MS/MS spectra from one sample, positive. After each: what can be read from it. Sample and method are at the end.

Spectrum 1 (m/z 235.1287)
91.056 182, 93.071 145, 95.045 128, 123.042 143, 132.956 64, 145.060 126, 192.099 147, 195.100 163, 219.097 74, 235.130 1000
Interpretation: Tentative composition C12H20NaO3+. A better scan would help confirm this. It comes off at 187 s.

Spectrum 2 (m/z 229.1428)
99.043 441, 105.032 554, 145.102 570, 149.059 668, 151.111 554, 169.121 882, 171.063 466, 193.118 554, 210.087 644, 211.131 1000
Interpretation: The ion is C12H21O4+. It comes off at 144 s.

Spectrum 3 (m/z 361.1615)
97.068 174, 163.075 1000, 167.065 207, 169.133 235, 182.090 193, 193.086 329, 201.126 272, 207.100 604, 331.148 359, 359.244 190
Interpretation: The ion is C20H25O6+. A better scan would help confirm this. Much of the strong signal is not assigned to this ion. It comes off at 159 s.

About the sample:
Organism: Homo sapiens
Instrument: maXis
Preparation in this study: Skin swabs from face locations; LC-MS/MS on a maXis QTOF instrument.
Sample: treatment: Colgate facial cleanser; material: facial skin swab; time: day 1, 0 hours after first use
Title: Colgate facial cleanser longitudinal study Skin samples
